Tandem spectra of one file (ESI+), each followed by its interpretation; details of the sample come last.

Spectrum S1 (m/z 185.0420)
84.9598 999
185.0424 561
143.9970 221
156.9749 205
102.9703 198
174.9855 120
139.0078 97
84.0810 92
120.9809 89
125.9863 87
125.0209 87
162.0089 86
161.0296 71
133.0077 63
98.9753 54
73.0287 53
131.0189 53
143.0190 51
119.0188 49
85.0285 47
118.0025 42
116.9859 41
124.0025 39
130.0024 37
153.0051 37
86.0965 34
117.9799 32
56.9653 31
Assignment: Ion formula probably C6H10NaO5+. A better scan would help confirm this. Some main peaks are unassigned, so the spectrum may be mixed. Retention time: 0.2 min.

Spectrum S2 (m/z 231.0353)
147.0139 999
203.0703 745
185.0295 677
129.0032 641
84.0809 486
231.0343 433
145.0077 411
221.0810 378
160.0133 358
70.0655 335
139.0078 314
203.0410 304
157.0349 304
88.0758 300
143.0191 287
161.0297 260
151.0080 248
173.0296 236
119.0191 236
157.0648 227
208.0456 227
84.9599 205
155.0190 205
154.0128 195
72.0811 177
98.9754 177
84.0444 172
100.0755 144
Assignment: Precursor loses CO to 203.0410, CH2O2 to 185.0295, C2H2O3 to 157.0349. Fragments with one fitting formula: 154.0128 C6H4NO4+. Retention time: 0.2 min.

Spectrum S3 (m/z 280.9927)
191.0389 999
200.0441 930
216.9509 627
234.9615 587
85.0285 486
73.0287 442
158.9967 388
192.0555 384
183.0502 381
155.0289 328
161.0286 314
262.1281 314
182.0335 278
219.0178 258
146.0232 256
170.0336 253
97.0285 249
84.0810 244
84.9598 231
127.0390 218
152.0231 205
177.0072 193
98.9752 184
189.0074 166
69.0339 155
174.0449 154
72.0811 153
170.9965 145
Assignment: Likely inorganic or metal-containing ion. A better scan would help confirm this. Estimated probability 0.78. Retention time: 0.2 min.

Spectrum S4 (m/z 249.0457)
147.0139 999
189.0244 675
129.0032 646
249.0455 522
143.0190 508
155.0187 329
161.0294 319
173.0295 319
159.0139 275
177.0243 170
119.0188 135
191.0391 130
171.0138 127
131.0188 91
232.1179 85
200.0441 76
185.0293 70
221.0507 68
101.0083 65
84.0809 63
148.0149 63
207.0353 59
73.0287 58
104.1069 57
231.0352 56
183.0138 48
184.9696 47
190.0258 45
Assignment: Precursor loses C2H4O2 to 189.0244. Retention time: 0.3 min.

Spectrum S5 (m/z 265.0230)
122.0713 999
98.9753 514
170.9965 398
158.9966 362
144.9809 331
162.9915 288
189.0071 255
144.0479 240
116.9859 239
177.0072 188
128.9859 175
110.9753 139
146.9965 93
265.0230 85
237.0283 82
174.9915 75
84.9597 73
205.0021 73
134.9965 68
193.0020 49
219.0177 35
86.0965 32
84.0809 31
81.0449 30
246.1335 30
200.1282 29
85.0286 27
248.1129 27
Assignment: Likely calcium adduct ion: CaC7H13O8+. A better scan would help confirm this. Estimated probability 0.90. Retention time: 0.3 min.

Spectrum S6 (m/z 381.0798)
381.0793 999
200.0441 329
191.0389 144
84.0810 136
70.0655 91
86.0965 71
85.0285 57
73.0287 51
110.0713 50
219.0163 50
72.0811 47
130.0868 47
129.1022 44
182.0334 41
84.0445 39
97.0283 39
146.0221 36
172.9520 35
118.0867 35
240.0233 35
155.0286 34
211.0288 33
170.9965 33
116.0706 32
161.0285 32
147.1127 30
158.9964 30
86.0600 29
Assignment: Fragments with one fitting formula: 147.1127 C6H15N2O2+, 130.0868 C6H12NO2+, 129.1022 C6H13N2O+, 118.0867 C5H12NO2+, 116.0706 C5H10NO2+, 110.0713 C5H8N3+, 97.0283 C5H5O2+, 86.0965 C5H12N+, 86.0600 C4H8NO+, 85.0285 C4H5O2+, 84.0810 C5H10N+, 84.0445 C4H6NO+, 73.0287 C3H5O2+, 72.0811 C4H10N+, 70.0655 C4H8N+. Commonly read as 110.0713 (histidine immonium), 86.0965 (leucine or isoleucine immonium), 84.0810 (lysine or pipecolate immonium), though other structures fit. Retention time: 0.3 min.

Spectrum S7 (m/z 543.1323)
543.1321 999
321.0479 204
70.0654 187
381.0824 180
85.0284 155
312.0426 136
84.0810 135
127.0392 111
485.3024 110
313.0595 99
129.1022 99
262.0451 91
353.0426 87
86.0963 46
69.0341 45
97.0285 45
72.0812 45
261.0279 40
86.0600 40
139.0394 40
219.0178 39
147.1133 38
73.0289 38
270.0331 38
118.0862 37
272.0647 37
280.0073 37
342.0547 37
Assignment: Fragments with one fitting formula: 147.1133 C6H15N2O2+, 139.0394 C7H7O3+, 129.1022 C6H13N2O+, 127.0392 C6H7O3+, 118.0862 C5H12NO2+, 97.0285 C5H5O2+, 86.0963 C5H12N+, 86.0600 C4H8NO+, 85.0284 C4H5O2+, 84.0810 C5H10N+, 73.0289 C3H5O2+, 72.0812 C4H10N+, 70.0654 C4H8N+, 69.0341 C4H5O+. Commonly read as 86.0963 (leucine or isoleucine immonium), 84.0810 (lysine or pipecolate immonium), 70.0654 (proline immonium), though other structures fit. Tentative formulas, best first: C17H28N4O14P+ (score 0.11, explains 91%). Retention time: 0.3 min.

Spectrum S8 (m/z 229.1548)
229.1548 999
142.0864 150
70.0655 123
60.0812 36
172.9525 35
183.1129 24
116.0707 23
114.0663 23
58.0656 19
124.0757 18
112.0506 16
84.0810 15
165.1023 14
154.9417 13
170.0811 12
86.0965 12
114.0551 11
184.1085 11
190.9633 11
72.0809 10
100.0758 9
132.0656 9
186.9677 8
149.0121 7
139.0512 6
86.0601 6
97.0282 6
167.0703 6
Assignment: Tentatively Tmap, CC(C(=O)N1CCCC1C(=O)[O-])[N+](C)(C)C (C11H21N2O3, [M]+). Likely class: Carboxylic acids and derivatives. Estimated probability 0.66. Retention time: 0.3 min.
Fragment ions: 229.1548 precursor; 183.1129 C9H15N2O2+ (C2H6O lost); 170.0811 C8H12NO3+ (C3H9N lost); 165.1023 C9H13N2O+ (C2H8O2 lost); 142.0864 C7H12NO2+ (C4H9NO lost); 132.0656 C5H10NO3+ (C6H11N lost); 124.0757 C7H10NO+; 116.0707 C5H10NO2+; 114.0551 C5H8NO2+; 100.0758 C5H10NO+; 97.0282 C5H5O2+; 86.0965 C5H12N+; 86.0601 C4H8NO+; 84.0810 C5H10N+; 72.0809 C4H10N+; 70.0655 C4H8N+; 60.0812 C3H10N+; 58.0656 C3H8N+
Possible structures for C11H20N2O3 [M]+ (probability): 66% Tmap, CC(C(=O)N1CCCC1C(=O)[O-])[N+](C)(C)C; 34% something else

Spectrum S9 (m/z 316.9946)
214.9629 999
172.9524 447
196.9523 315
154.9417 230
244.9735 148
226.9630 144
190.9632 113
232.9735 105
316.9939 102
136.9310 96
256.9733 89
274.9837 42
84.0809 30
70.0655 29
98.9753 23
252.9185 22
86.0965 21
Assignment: Likely inorganic or metal-containing ion. Estimated probability 0.80. Retention time: 0.3 min.

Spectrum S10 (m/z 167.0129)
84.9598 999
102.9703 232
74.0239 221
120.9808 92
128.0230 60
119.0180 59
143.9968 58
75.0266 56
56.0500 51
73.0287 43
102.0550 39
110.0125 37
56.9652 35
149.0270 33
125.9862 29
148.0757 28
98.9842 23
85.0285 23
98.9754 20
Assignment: Likely calcium adduct ion: CaC5H7N2O2+. Estimated probability 0.83. Retention time: 0.3 min.

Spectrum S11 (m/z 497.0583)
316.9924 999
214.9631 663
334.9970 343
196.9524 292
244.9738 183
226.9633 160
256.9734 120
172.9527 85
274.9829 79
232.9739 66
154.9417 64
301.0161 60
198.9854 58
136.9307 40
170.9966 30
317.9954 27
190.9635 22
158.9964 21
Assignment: Likely inorganic or metal-containing ion. Estimated probability 0.80. Retention time: 0.3 min.

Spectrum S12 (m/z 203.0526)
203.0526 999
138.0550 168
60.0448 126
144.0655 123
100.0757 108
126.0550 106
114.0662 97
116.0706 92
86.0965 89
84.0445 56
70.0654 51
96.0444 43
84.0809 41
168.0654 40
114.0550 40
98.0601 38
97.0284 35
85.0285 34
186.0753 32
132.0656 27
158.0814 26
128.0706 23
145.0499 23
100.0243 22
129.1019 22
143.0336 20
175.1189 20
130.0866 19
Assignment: Fragments with one fitting formula: 138.0550 C7H8NO2+, 126.0550 C6H8NO2+, 98.0601 C5H8NO+, 96.0444 C5H6NO+, 84.0445 C4H6NO+, 60.0448 C2H6NO+. Commonly read as 84.0445 (glutamate or glutamine fragment), though other structures fit. Retention time: 0.3 min.

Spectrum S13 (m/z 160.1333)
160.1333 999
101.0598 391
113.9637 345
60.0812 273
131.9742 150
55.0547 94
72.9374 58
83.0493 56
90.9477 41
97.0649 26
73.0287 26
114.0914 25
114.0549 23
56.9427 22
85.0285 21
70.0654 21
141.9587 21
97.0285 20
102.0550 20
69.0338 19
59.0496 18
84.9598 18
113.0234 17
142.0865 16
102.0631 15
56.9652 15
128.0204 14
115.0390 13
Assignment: Ion formula probably C8H18NO2+. A better scan would help confirm this. Estimated probability 0.90. Retention time: 0.3 min.
Fragment ions: 160.1333 precursor; 114.0914 C6H12NO+ (C2H6O lost); 102.0550 C4H8NO2+ (C4H10 lost); 101.0598 C5H9O2+ (C3H9N lost); 97.0649 C6H9O+ (C2H9NO lost); 85.0285 C4H5O2+ (C4H13N lost); 83.0493 C5H7O+ (C3H11NO lost); 73.0287 C3H5O2+ (C5H13N lost); 70.0654 C4H8N+ (C4H10O2 lost); 69.0338 C4H5O+ (C4H13NO lost); 60.0812 C3H10N+; 59.0496 C3H7O+; 55.0547 C4H7+

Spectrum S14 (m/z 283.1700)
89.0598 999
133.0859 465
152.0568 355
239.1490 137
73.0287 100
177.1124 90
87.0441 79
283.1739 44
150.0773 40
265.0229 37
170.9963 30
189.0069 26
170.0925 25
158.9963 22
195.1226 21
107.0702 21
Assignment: Fragments with one fitting formula: 133.0859 C6H13O3+, 89.0598 C4H9O2+, 87.0441 C4H7O2+, 73.0287 C3H5O2+. Commonly read as 133.0859 (polyethylene glycol unit), 89.0598 (polyethylene glycol unit), though other structures fit. Retention time: 0.3 min.

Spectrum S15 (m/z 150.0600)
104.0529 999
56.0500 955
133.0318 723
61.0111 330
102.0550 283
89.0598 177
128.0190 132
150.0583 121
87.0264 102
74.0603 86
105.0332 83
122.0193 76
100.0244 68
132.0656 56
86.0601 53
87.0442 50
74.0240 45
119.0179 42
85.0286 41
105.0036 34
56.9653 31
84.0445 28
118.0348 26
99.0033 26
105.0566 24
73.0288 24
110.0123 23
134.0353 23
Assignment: Likely formula C5H11NO2S ([M+H]+, ion C5H12NO2S+). Likely class: Carboxylic acids and derivatives. Estimated probability 0.84. Retention time: 0.3 min.
Fragment ions: 150.0583 precursor; 133.0318 C5H9O2S+ (NH3 lost); 104.0529 C4H10NS+ (CH2O2 lost); 102.0550 C4H8NO2+ (CH4S lost); 89.0598 C4H9O2+ (CH3NS lost); 87.0442 C4H7O2+ (CH5NS lost); 87.0264 C4H7S+ (CH5NO2 lost); 86.0601 C4H8NO+ (CH4OS lost); 85.0286 C4H5O2+ (CH7NS lost); 74.0603 C3H8NO+ (C2H4OS lost); 74.0240 C2H4NO2+ (C3H8S lost); 61.0111 C2H5S+ (C3H7NO2 lost); 56.0500 C3H6N+ (C2H6O2S lost)
Possible structures for C5H11NO2S [M+H]+ (probability): 15% Methionine, CSCCC(N)C(=O)O; 85% something else

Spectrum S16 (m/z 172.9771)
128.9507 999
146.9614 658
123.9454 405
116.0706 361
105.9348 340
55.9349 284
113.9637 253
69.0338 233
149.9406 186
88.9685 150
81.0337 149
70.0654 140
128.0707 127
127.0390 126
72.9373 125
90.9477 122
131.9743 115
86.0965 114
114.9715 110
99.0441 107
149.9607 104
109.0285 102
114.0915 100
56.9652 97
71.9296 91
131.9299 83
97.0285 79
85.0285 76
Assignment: Likely inorganic or metal-containing ion. Estimated probability 0.80. Retention time: 0.3 min.

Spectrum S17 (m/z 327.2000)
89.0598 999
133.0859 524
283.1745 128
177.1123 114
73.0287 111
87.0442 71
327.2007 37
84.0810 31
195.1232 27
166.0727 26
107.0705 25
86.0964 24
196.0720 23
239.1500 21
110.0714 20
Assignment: Likely heptaethylene glycol, OCCOCCOCCOCCOCCOCCOCCO (C14H30O8, [M+H]+). Likely class: Organooxygen compounds. Estimated probability 0.73. Retention time: 0.3 min.
Fragment ions: 327.2007 precursor; 283.1745 C12H27O7+ (C2H4O lost); 177.1123 C8H17O4+; 133.0859 C6H13O3+; 89.0598 C4H9O2+; 87.0442 C4H7O2+; 73.0287 C3H5O2+
Possible structures for C14H30O8 [M+H]+ (probability): 73% heptaethylene glycol, OCCOCCOCCOCCOCCOCCOCCO; 27% something else

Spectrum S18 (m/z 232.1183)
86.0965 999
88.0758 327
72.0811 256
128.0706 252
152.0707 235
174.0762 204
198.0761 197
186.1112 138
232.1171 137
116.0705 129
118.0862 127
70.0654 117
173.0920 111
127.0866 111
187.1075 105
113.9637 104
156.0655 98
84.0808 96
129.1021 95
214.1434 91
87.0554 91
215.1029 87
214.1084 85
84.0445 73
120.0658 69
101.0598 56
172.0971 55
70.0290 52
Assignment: Likely formula C10H17NO5 ([M+H]+, ion C10H18NO5+). Likely class: Carboxylic acids and derivatives. Estimated probability 0.83. Retention time: 0.4 min.
Fragment ions: 232.1171 precursor; 198.0761 C9H12NO4+ (CH6O lost); 174.0762 C7H12NO4+ (C3H6O lost); 172.0971 C8H14NO3+ (C2H4O2 lost); 156.0655 C7H10NO3+ (C3H8O2 lost); 152.0707 C8H10NO2+ (C2H8O3 lost); 128.0706 C6H10NO2+; 120.0658 C4H10NO3+; 118.0862 C5H12NO2+; 116.0705 C5H10NO2+; 101.0598 C5H9O2+; 88.0758 C4H10NO+; 86.0965 C5H12N+; 84.0808 C5H10N+; 84.0445 C4H6NO+; 72.0811 C4H10N+; 70.0654 C4H8N+; 70.0290 C3H4NO+

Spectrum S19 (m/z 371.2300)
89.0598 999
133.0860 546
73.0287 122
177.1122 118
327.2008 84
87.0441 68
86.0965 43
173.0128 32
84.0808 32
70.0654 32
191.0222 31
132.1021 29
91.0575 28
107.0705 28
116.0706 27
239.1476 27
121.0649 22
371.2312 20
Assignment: [M+H]+ of C16H34O9; probably Octaethylene glycol, OCCOCCOCCOCCOCCOCCOCCOCCO or a near isomer. Estimated probability 0.76. Retention time: 0.4 min.
Fragment ions: 371.2312 precursor; 327.2008 C14H31O8+ (C2H4O lost); 177.1122 C8H17O4+; 133.0860 C6H13O3+; 89.0598 C4H9O2+; 87.0441 C4H7O2+; 73.0287 C3H5O2+
Possible structures for C16H34O9 [M+H]+ (probability): 45% Octaethylene glycol, OCCOCCOCCOCCOCCOCCOCCOCCO; 55% something else

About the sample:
Source given for the study: environmental samples
Mass spectrometer: Q Exactive
Preparation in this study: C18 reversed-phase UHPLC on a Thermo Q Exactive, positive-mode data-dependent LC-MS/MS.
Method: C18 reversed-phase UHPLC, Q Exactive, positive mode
Title: EMP 500 Metabolomics
